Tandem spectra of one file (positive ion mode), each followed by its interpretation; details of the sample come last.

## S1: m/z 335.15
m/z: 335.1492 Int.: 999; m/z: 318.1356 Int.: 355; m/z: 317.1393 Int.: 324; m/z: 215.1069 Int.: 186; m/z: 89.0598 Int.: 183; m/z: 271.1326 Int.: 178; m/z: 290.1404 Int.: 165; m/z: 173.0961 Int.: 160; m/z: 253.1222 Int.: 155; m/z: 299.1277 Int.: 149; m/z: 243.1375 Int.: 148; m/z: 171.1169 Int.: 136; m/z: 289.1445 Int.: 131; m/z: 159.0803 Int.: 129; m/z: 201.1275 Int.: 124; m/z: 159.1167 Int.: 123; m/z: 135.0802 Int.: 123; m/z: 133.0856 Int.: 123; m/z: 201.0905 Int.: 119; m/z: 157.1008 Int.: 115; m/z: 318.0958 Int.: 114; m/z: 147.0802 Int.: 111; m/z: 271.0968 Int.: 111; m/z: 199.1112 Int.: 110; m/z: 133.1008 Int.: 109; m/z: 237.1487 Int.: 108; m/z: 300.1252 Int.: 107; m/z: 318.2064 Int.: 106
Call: Fragments with one fitting formula: 171.1169 C13H15+, 159.1167 C12H15+, 157.1008 C12H13+, 133.1008 C10H13+, 89.0598 C4H9O2+. tR 253 s.

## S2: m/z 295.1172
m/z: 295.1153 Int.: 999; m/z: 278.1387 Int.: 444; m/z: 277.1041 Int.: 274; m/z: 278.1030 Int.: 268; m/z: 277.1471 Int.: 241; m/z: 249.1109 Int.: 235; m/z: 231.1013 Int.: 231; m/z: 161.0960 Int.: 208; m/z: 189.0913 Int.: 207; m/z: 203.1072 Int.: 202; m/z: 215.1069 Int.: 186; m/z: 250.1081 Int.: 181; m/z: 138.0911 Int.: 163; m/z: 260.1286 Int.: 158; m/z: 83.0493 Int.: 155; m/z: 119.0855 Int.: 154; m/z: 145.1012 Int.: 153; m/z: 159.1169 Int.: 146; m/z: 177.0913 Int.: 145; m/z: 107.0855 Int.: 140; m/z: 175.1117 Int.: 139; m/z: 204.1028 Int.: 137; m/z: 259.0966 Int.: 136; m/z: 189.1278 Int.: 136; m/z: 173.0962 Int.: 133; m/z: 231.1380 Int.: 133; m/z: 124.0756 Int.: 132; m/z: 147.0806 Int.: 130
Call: Fragments with one fitting formula: 159.1169 C12H15+, 145.1012 C11H13+, 119.0855 C9H11+, 107.0855 C8H11+, 83.0493 C5H7O+. tR 254 s.

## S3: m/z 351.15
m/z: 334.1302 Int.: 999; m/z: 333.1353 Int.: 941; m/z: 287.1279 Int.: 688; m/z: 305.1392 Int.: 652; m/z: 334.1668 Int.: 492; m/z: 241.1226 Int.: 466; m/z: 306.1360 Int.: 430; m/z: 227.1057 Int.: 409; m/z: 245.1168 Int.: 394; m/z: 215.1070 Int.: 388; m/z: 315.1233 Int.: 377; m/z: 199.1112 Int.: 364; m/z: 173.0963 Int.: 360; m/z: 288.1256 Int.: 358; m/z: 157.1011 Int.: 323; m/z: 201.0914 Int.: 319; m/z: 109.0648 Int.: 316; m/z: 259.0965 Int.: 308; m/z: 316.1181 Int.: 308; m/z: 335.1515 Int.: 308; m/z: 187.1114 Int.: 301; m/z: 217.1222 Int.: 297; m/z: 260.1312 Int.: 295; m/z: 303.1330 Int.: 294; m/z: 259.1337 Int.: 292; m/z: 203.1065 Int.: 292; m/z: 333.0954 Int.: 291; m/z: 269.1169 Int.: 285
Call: Probably not a sample metabolite as such: calcium adduct ion, CaC14H31O5S+. (p = 0.57). tR 255 s.

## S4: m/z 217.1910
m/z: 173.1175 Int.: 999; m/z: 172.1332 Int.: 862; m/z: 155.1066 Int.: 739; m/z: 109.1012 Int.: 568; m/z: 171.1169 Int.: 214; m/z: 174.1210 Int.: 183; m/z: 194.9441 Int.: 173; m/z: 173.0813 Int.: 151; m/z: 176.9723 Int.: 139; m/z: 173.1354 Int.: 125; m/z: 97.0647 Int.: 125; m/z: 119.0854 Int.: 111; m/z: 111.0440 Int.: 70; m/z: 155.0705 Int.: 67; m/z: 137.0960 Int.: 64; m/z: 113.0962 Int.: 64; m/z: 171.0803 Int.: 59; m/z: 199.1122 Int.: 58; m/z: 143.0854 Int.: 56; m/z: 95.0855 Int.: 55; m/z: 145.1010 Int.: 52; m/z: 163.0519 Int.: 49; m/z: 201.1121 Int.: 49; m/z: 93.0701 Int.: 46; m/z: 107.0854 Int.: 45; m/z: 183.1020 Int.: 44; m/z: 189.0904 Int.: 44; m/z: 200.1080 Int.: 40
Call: The ion at 109.1012 would be the monomer if this is a proton-bound dimer. Fragments with one fitting formula: 113.0962 C7H13O+, 109.1012 C8H13+, 95.0855 C7H11+. tR 256 s.

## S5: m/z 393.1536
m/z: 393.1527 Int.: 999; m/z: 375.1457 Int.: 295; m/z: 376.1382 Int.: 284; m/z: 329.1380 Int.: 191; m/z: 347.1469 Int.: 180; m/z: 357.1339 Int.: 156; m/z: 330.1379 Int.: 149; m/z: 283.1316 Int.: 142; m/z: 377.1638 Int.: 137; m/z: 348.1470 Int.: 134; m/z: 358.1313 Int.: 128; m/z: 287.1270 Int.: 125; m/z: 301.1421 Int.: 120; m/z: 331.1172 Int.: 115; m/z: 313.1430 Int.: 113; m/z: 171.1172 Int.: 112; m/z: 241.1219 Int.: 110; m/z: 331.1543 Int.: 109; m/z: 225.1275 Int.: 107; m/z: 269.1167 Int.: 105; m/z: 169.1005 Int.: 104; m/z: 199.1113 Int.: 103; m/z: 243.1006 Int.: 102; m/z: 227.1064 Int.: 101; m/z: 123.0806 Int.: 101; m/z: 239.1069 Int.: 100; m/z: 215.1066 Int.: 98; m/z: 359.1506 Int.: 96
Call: Fragments with one fitting formula: 171.1172 C13H15+, 169.1005 C13H13+, 123.0806 C8H11O+. tR 257 s.

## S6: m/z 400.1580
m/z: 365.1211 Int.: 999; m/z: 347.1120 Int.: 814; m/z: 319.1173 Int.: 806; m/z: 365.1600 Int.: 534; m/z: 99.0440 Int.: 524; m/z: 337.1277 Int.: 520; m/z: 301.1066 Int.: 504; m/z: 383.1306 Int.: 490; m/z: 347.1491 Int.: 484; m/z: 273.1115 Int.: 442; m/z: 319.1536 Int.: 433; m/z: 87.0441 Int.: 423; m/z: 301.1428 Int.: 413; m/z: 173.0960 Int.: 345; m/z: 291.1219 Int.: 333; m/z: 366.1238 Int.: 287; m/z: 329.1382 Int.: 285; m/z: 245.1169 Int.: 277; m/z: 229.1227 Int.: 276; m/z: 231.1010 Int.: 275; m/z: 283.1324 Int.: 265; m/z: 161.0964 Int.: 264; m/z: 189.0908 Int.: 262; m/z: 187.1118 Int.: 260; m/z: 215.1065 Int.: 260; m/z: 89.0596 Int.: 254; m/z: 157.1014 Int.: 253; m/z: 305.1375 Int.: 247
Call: Fragments with one fitting formula: 157.1014 C12H13+, 89.0596 C4H9O2+, 87.0441 C4H7O2+. tR 257 s.

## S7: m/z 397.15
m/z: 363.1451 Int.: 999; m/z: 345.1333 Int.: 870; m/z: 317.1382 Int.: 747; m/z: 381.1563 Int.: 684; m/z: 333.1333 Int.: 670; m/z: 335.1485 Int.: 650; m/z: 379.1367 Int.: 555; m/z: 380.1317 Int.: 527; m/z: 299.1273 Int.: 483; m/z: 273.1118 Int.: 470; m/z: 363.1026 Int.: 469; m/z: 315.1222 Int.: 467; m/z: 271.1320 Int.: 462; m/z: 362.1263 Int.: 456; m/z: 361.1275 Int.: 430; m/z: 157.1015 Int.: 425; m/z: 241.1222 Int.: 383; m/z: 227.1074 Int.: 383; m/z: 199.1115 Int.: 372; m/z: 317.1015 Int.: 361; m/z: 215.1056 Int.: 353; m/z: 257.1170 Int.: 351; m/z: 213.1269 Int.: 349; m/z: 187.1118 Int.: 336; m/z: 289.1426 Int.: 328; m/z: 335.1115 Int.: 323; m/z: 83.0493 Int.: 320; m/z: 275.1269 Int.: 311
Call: Reads as metal adduct ion. (p = 0.77). tR 257 s.

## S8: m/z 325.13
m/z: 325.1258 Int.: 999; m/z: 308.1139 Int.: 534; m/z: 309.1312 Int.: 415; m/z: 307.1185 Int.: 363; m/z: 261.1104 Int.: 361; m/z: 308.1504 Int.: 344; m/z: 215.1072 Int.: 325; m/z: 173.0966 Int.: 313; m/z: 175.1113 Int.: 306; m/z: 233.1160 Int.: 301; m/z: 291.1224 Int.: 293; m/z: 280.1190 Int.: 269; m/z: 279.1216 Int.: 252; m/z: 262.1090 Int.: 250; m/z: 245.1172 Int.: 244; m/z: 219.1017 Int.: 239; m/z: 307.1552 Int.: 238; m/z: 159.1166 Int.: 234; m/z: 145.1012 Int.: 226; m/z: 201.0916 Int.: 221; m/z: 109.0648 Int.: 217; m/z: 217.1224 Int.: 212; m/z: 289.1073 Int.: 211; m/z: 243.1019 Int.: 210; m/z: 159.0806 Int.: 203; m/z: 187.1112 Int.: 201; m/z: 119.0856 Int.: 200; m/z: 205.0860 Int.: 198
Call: Probably not a sample metabolite as such: calcium adduct ion, CaC13H26O5Na+. (p = 0.65). tR 258 s.

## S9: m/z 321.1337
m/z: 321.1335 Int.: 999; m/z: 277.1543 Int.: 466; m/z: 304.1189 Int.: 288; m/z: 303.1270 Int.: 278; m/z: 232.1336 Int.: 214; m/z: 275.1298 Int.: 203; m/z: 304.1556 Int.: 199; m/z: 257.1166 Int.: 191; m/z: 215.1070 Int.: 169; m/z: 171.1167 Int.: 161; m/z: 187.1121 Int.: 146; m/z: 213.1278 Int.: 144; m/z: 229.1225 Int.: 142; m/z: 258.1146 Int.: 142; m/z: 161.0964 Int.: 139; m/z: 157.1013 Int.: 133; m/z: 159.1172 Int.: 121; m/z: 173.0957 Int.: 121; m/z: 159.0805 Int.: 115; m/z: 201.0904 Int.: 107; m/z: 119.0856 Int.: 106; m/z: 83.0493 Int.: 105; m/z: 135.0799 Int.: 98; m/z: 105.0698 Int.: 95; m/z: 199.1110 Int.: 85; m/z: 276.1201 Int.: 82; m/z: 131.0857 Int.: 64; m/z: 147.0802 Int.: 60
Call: Fragments with one fitting formula: 171.1167 C13H15+, 159.1172 C12H15+, 157.1013 C12H13+, 131.0857 C10H11+, 119.0856 C9H11+, 105.0698 C8H9+, 83.0493 C5H7O+. tR 258 s.

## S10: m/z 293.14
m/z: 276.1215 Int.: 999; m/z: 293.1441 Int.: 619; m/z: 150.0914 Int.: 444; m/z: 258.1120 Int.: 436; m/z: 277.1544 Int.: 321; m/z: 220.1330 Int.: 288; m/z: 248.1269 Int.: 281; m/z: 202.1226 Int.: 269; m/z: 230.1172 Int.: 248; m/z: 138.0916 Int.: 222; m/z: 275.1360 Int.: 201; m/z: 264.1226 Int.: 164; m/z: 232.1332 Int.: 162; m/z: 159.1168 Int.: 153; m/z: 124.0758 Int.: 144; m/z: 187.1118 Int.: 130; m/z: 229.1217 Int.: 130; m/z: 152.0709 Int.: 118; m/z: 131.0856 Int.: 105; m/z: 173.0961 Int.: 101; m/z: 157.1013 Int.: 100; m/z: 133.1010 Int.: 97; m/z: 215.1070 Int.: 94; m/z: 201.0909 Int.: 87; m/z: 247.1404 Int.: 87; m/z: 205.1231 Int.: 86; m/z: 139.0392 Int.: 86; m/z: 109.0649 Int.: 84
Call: Probably not a sample metabolite as such: calcium adduct ion, CaC13H23N3O2+. (p = 0.52). tR 258 s.

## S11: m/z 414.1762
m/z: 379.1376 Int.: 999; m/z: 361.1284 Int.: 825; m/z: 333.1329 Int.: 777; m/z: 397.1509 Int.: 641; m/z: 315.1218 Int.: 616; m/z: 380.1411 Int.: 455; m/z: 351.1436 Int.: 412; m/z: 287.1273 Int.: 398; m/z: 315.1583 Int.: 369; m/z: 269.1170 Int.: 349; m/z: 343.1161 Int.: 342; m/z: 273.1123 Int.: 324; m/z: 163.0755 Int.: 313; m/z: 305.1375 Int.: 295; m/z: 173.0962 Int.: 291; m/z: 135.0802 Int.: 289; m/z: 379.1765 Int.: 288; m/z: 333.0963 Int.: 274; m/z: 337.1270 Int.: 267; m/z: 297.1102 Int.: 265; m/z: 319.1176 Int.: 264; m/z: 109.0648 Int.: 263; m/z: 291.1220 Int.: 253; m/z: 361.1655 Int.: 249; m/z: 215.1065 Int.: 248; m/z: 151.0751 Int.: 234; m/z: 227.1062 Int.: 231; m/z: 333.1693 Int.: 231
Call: Fragments with one fitting formula: 109.0648 C7H9O+. tR 259 s.

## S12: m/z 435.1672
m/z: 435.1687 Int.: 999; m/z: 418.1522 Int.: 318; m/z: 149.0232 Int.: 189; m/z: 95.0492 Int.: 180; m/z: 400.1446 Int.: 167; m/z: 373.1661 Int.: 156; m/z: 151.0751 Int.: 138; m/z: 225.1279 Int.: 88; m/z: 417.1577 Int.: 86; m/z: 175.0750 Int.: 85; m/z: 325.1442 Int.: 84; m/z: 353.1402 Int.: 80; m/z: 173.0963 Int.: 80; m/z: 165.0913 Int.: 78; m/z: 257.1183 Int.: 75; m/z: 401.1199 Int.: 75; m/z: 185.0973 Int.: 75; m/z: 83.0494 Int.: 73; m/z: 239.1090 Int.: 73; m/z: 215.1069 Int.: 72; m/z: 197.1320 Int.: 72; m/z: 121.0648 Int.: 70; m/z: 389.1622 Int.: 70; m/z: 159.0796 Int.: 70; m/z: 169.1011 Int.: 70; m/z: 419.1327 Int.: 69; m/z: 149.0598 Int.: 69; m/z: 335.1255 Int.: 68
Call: Fragments with one fitting formula: 169.1011 C13H13+, 95.0492 C6H7O+, 83.0494 C5H7O+. tR 260 s.

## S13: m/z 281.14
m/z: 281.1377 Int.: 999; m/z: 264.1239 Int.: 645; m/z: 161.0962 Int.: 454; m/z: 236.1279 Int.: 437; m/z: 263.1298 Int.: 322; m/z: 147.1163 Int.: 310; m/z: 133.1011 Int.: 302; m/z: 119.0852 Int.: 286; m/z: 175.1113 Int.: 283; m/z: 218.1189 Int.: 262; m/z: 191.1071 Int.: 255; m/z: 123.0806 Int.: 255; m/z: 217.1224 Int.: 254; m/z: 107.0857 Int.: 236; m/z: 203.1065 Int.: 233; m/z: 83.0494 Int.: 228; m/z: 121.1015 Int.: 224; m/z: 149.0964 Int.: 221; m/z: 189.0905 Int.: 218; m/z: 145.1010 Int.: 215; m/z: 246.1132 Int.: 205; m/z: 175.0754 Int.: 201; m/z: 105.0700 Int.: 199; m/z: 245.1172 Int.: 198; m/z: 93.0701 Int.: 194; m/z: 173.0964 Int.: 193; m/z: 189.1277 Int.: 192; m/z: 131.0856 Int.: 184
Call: Probably not a sample metabolite as such: calcium adduct ion, CaC12H23N3O2+. (p = 0.51). tR 260 s.

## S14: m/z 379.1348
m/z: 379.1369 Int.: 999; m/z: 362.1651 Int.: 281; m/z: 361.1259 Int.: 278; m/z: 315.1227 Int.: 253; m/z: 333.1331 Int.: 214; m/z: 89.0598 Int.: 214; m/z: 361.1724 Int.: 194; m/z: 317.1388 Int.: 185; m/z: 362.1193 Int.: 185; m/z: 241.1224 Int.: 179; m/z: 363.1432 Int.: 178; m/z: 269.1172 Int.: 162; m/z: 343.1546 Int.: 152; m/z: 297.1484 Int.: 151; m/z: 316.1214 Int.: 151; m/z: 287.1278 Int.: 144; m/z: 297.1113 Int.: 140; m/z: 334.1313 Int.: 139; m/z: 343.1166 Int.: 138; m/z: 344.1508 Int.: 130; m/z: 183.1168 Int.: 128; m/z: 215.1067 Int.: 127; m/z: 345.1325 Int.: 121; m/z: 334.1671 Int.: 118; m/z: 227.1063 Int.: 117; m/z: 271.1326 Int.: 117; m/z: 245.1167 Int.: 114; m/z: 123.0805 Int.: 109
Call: Probably not a sample metabolite as such: calcium adduct ion, CaC17H27N2O3S+. (p = 0.52). tR 260 s.

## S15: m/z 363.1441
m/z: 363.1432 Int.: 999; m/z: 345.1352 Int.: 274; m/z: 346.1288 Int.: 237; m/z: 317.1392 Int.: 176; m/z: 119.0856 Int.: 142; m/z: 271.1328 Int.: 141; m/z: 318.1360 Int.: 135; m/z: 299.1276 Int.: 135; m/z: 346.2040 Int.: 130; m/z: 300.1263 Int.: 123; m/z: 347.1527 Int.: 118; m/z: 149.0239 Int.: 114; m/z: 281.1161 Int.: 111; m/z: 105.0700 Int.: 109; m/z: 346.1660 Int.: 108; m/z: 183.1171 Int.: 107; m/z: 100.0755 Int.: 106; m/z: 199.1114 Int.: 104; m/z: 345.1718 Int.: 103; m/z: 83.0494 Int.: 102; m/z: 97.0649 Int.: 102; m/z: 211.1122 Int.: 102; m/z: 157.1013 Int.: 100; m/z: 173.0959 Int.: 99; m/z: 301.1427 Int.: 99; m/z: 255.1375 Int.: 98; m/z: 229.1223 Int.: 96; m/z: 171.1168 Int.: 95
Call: Fragments with one fitting formula: 171.1168 C13H15+, 157.1013 C12H13+, 119.0856 C9H11+, 105.0700 C8H9+, 97.0649 C6H9O+, 83.0494 C5H7O+. tR 261 s.

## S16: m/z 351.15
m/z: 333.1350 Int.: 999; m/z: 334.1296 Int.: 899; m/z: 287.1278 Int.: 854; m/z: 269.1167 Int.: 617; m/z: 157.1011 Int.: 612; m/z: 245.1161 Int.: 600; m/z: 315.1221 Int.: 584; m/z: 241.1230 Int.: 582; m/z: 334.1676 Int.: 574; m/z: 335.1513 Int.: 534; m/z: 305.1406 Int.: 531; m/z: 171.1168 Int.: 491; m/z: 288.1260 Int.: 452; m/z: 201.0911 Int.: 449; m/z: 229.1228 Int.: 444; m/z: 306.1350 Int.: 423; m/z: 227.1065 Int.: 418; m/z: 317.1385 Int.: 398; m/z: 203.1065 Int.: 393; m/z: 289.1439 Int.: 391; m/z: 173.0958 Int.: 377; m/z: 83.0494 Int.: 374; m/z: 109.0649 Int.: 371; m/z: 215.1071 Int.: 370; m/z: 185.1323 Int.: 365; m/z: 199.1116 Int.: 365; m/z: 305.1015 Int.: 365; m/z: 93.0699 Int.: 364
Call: Probably not a sample metabolite as such: calcium adduct ion, CaC14H31O5S+. (p = 0.57). tR 261 s.

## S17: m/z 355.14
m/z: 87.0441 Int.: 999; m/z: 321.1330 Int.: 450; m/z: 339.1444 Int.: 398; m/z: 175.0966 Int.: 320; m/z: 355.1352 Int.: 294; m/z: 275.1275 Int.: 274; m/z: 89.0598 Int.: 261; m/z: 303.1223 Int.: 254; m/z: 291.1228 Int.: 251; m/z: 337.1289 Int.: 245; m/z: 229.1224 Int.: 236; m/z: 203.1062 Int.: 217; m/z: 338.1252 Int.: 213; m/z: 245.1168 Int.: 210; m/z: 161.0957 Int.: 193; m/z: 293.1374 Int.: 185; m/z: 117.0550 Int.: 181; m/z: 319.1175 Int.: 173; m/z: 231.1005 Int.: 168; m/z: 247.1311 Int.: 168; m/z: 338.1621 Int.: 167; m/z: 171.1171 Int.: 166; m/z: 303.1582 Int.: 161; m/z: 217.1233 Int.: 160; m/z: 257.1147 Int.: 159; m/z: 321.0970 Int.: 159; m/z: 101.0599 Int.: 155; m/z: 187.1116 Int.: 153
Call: Probably not a sample metabolite as such: calcium adduct ion, CaC14H28O6Na+. (p = 0.70). tR 262 s.

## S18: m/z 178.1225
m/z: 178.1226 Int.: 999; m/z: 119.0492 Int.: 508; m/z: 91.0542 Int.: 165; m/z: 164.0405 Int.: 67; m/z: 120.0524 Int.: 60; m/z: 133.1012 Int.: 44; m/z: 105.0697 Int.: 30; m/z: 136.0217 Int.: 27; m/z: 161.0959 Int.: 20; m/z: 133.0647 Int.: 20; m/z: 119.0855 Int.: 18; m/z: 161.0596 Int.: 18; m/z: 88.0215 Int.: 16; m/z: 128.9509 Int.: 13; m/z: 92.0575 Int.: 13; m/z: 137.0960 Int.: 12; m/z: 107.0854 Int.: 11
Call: Fragments with one fitting formula: 133.1012 C10H13+, 105.0697 C8H9+, 91.0542 C7H7+. tR 263 s.

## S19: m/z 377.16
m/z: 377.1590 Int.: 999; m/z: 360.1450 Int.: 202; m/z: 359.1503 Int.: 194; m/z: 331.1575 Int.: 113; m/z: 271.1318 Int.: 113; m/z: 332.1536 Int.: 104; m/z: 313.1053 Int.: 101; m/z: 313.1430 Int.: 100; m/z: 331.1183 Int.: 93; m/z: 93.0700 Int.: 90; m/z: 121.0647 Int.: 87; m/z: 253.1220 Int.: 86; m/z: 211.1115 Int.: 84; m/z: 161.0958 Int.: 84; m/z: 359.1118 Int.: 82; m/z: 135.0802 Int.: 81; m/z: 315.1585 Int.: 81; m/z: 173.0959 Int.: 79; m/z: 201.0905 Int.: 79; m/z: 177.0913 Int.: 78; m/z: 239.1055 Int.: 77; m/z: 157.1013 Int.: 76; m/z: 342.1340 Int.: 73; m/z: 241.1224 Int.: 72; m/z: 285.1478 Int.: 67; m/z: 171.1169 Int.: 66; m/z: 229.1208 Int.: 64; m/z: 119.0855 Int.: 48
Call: Fragments with one fitting formula: 171.1169 C13H15+, 157.1013 C12H13+, 119.0855 C9H11+, 93.0700 C7H9+. tR 263 s.

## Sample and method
Source given for the study: environmental samples
MS platform: Q Exactive
Preparation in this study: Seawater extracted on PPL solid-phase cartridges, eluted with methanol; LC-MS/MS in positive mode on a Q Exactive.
This injection: extract: PPL solid-phase extraction; material: seawater dissolved organic matter; method: positive mode
Project: Marine DOM Hawaii K-Bay Survey
